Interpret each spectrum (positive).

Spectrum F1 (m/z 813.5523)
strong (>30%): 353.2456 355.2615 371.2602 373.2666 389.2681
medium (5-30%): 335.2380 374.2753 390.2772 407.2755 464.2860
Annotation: Ion formula probably C48H77O10+. Retention time: 284 s.
Fragment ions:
- m/z 407.2755 C24H39O5+
- m/z 389.2681 C24H37O4+
- m/z 355.2615 C24H35O2+
- m/z 353.2456 C24H33O2+
- m/z 335.2380 C24H31O+

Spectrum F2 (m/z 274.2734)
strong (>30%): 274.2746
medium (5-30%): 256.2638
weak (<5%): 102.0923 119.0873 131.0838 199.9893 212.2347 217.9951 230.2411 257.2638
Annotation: Ion C16H36NO2+, likely [M+H]+ of C16H35NO2; structure open. Retention time: 286 s.
Ranked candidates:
- 9% Palmitic acid, CCCCCCCCCCCCCCCC(=O)O as [M+NH4]+
- 3% Lauryldiethanolamine, CCCCCCCCCCCCN(CCO)CCO as [M+H]+
- 88% something else
Fragment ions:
- m/z 274.2746 C16H36NO2+ (precursor)
- m/z 256.2638 C16H34NO+ (loss of H2O)
- m/z 212.2347 C14H30N+ (loss of C2H6O2)
- m/z 102.0923 C5H12NO+

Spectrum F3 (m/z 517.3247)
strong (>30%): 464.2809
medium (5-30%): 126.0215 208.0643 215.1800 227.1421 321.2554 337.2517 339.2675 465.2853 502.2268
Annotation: Tentatively Taurochenodeoxycholic acid, CC(CCC(=O)NCCS(=O)(=O)O)C1CCC2C3C(O)CC4CC(O)CCC4(C)C3CCC12C or a related isomer (C26H45NO6S, [M+NH4]+). A better scan would help confirm this. Retention time: 287 s.
Fragment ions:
- m/z 464.2809 C26H42NO4S+ (loss of 2 H2O + NH3)
- m/z 227.1421 C16H19O+
- m/z 215.1800 C16H23+
- m/z 208.0643 C7H14NO4S+
- m/z 126.0215 C2H8NO3S+

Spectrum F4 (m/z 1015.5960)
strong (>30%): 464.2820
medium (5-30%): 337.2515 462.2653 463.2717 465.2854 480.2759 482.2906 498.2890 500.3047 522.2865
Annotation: Ion formula probably C54H88NaO16+. Another ion of the same compound would help confirm this. Much of the strong signal is not assigned to this ion. Retention time: 289 s.

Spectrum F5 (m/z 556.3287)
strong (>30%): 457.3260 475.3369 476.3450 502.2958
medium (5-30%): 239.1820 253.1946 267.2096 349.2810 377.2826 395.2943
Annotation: Tentatively CC(CCC(O)C(C)C(=O)NCCS(=O)(=O)O)C1CCC2C3C(O)CC4CC(O)CCC4(C)C3CC(O)C12C or a related isomer (C29H51NO8S, [M+H-H2O]+). Class: Steroids and steroid derivatives. A better scan would help confirm this. Retention time: 291 s.
Fragment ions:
- m/z 502.2958 C29H44NO4S+ (loss of 3 H2O)
- m/z 475.3369 C29H47O5+ (loss of H3NO2S)
- m/z 457.3260 C29H45O4+ (loss of H5NO3S)
- m/z 267.2096 C20H27+
- m/z 253.1946 C19H25+
- m/z 239.1820 C15H27S+

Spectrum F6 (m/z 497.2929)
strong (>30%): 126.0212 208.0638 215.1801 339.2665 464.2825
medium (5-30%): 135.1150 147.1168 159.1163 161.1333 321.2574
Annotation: Ion formula probably C27H45O6S+. Class: Steroids and steroid derivatives. A better scan would help confirm this. Retention time: 292 s.
Fragment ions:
- m/z 339.2665 C24H35O+
- m/z 215.1801 C16H23+
- m/z 161.1333 C12H17+
- m/z 159.1163 C12H15+
- m/z 147.1168 C11H15+
- m/z 135.1150 C10H15+

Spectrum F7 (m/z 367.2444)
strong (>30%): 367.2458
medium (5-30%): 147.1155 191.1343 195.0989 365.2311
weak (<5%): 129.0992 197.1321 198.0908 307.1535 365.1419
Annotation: Ion formula probably C21H35O5+. Another ion of the same compound would help confirm this. Retention time: 293 s.

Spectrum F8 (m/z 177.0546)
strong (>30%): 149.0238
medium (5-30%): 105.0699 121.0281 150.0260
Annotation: Tentatively Monoethyl phthalate, CCOC(=O)c1ccccc1C(=O)O (C10H10O4, [M+H-H2O]+). Class: Benzene and substituted derivatives. Retention time: 294 s.
Ranked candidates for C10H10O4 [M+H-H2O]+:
- 60% Monoethyl phthalate, CCOC(=O)c1ccccc1C(=O)O
- 40% something else
Fragment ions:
- m/z 149.0238 C8H5O3+ (loss of C2H4)
- m/z 121.0281 C7H5O2+ (loss of C3H4O)
- m/z 105.0699 C8H9+ (loss of C2O3)

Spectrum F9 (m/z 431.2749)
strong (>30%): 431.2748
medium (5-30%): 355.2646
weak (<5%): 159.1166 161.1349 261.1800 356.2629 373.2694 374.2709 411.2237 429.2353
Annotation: Composition C24H40NaO5+; not identified further. Retention time: 300 s.

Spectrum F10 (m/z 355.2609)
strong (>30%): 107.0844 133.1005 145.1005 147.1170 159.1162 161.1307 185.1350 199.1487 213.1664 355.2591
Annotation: Ion C24H35O2+, likely [M+H-2H2O]+ of C24H38O4; structure open. Class: Steroids and steroid derivatives. Retention time: 300 s.
Ranked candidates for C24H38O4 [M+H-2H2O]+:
- 14% Apocholic acid, CC(CCC(=O)O)C1CCC2=C3CCC4CC(O)CCC4(C)C3CC(O)C21C
- 8% CC(CCC(=O)O)C1CCC2C3C(O)CC4CCC=CC4(C)C3CC(O)C12C
- 78% something else
Fragment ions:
- m/z 355.2591 C24H35O2+ (precursor)
- m/z 199.1487 C15H19+
- m/z 161.1307 C12H17+
- m/z 159.1162 C12H15+
- m/z 147.1170 C11H15+
- m/z 145.1005 C11H13+
- m/z 133.1005 C10H13+
- m/z 107.0844 C8H11+

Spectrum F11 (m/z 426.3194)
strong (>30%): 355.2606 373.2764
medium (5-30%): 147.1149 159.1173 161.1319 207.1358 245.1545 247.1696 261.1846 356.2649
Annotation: Tentatively cholic acid, CC(CCC(=O)O)C1CCC2C3C(O)CC4CC(O)CCC4(C)C3CC(O)C12C or a related isomer (C24H40O5, [M+NH4]+). Class: Steroids and steroid derivatives. A better scan would help confirm this. Retention time: 302 s.
Ranked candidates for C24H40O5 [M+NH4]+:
- 31% cholic acid, CC(CCC(=O)O)C1CCC2C3C(O)CC4CC(O)CCC4(C)C3CC(O)C12C
- 8% Muricholic acid, CC(CCC(=O)O)C1CCC2C3C(O)C(O)C4CC(O)CCC4(C)C3CCC12C
- 4% 1,3,12-Trihydroxycholan-24-oic acid, CC(CCC(=O)O)C1CCC2C3CCC4CC(O)CC(O)C4(C)C3CC(O)C12C
- 3% 1beta,3alpha,7alpha-Trihydroxy-5beta-cholan-24-oic Acid, CC(CCC(=O)O)C1CCC2C3C(O)CC4CC(O)CC(O)C4(C)C3CCC12C
- 54% something else
Fragment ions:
- m/z 355.2606 C24H35O2+ (loss of H9NO3)
- m/z 207.1358 C13H19O2+
- m/z 161.1319 C12H17+
- m/z 159.1173 C12H15+
- m/z 147.1149 C11H15+

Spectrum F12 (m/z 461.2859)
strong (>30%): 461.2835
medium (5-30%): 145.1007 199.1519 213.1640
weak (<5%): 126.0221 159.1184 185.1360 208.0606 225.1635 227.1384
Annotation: Fragments with one fitting formula: 145.1007 C11H13+. Retention time: 303 s.

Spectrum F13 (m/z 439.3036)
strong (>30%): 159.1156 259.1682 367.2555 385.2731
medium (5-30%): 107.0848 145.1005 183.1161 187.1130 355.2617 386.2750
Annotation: Ion formula probably C25H43O6+. Another ion of the same compound would help confirm this. Much of the strong signal is not assigned to this ion. Retention time: 304 s.

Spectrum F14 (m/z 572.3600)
strong (>30%): 145.1020 159.1173 184.0742 213.1646 253.1936 255.2051 264.1277 393.3187 394.3191 518.3311
Annotation: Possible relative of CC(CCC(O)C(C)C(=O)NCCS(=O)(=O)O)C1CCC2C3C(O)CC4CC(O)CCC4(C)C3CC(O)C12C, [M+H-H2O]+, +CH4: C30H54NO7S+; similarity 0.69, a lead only. Mass differences fit 3 H2O to 518.3311. Fragments with one fitting formula: 159.1173 C12H15+. Retention time: 305 s.

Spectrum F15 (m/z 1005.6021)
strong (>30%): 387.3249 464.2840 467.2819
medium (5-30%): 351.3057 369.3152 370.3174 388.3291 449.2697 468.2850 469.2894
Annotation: Ion C52H93O14S2+, likely [2M+H]+ of C26H46O7S; structure open. Another ion of the same compound would help confirm this. Retention time: 309 s.

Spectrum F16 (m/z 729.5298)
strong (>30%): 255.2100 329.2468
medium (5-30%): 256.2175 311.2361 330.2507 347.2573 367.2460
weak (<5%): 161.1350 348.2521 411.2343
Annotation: Ion formula probably C44H73O8+. Retention time: 310 s.
Ranked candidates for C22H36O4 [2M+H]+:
- 15% Bis-nor-chenodeoxycholic-acid, CC(C(=O)O)C1CCC2C3C(O)CC4CC(O)CCC4(C)C3CCC12C
- 10% Dinordeoxycholic acid, CC(C(=O)O)C1CCC2C3CCC4CC(O)CCC4(C)C3CC(O)C12C
- 4% CC1CC2C(C(O)CC3CC(O)CCC32C)C2CCC(C(C)C(=O)O)C12
- 71% something else
Fragment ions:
- m/z 411.2343 C22H35O7+
- m/z 367.2460 C21H35O5+
- m/z 347.2573 C22H35O3+
- m/z 329.2468 C22H33O2+
- m/z 311.2361 C22H31O+
- m/z 255.2100 C19H27+

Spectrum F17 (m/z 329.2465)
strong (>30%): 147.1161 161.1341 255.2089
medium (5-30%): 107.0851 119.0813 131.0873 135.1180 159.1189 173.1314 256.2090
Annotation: Composition C22H33O2+; not identified further. Retention time: 311 s.

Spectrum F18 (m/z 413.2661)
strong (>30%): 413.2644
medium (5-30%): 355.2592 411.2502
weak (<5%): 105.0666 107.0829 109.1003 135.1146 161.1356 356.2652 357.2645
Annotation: Ion formula probably C24H38NaO4+. Retention time: 313 s.

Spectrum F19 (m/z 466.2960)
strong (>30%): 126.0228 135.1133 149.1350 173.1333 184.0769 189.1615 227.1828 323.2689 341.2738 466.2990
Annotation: No annotation. Retention time: 321 s.

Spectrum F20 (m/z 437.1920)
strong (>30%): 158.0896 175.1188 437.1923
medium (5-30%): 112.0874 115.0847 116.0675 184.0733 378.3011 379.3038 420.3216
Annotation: Ion formula probably C24H30NaO6+. A better scan would help confirm this. Retention time: 324 s.

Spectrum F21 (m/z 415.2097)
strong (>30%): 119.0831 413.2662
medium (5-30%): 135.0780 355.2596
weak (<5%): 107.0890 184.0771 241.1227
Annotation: Ion formula probably C24H31O6+. A better scan would help confirm this. Much of the strong signal is not assigned to this ion. Retention time: 325 s.

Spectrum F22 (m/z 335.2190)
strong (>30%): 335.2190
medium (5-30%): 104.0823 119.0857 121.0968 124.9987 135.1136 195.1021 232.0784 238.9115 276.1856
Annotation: Composition C20H31O4+; not identified further. A better scan would help confirm this. Retention time: 331 s.

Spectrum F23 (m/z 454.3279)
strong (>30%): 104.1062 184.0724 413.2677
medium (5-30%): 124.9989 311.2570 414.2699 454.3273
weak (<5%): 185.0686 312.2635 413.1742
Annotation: Ion C22H49NO6P+, likely [M+H]+ of C22H48NO6P; structure open. Class: Glycerophospholipids. Retention time: 331 s.
Fragment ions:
- m/z 454.3273 C22H49NO6P+ (precursor)
- m/z 311.2570 C19H35O3+
- m/z 184.0724 C5H15NO4P+
- m/z 124.9989 C2H6O4P+
- m/z 104.1062 C5H14NO+

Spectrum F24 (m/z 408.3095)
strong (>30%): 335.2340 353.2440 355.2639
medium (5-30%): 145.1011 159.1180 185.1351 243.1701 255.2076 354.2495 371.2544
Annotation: Ion C24H42NO4+, likely [M+NH4]+ of C24H38O4; structure open. Much of the strong signal is not assigned to this ion. Retention time: 331 s.

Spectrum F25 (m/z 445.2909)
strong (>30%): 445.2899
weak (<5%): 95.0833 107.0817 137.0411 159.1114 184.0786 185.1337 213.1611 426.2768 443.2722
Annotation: Ion formula probably C25H42NaO5+. A better scan would help confirm this. Retention time: 338 s.

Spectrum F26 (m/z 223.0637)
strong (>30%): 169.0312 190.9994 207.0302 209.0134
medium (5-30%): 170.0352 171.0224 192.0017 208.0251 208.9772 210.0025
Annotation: Reads as metal adduct ion. Retention time: 341 s.

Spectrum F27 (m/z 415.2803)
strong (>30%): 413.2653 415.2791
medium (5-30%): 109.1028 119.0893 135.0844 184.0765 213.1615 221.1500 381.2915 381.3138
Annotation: Mass differences fit H2S to 381.2915. Retention time: 341 s.

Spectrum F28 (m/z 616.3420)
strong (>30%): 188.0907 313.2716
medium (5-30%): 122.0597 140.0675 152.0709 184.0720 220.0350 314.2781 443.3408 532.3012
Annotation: Ion C27H55NO12P+, likely [M+H]+ of C27H54NO12P; structure open. Class: Glycerophospholipids. Retention time: 343 s.
Ranked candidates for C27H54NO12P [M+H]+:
- 22% CCCCCCCCCCCCCCCC(=O)OCC(O)COP(=O)(O)OCCNCC1(O)OCC(O)C(O)C1O
- 9% CCCCCCCCCCCCCCCC(=O)OC(CO)COP(=O)(O)OCCNCC1(O)OCC(O)C(O)C1O
- 69% something else
Fragment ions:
- m/z 532.3012 C26H47NO8P+ (loss of CH8O4)
- m/z 313.2716 C19H37O3+
- m/z 220.0350 C7H11NO5P+
- m/z 188.0907 C8H14NO4+
- m/z 184.0720 C5H15NO4P+
- m/z 152.0709 C8H10NO2+
- m/z 122.0597 C7H8NO+

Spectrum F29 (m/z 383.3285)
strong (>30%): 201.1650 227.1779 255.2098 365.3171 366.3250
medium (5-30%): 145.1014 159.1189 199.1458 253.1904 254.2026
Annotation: Ion C27H43O+, likely [M+H-2H2O]+ of C27H46O3; structure open. Class: Steroids and steroid derivatives. Retention time: 346 s.
Fragment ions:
- m/z 365.3171 C27H41+ (loss of H2O)
- m/z 255.2098 C19H27+
- m/z 227.1779 C17H23+
- m/z 199.1458 C15H19+
- m/z 145.1014 C11H13+

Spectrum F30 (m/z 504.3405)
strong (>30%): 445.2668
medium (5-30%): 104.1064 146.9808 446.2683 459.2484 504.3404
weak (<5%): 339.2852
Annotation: Ion formula probably C24H52NNaO6P+. Retention time: 360 s.
Fragment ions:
- m/z 504.3404 C24H52NNaO6P+ (precursor)
- m/z 445.2668 C21H43NaO6P+ (loss of C3H9N)
- m/z 146.9808 C2H5NaO4P+
- m/z 104.1064 C5H14NO+

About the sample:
Source given for the study: animalia
MS platform: maXis
Preparation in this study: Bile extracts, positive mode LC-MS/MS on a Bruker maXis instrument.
Method: positive mode LC-MS/MS, maXis
Material: bile
Title: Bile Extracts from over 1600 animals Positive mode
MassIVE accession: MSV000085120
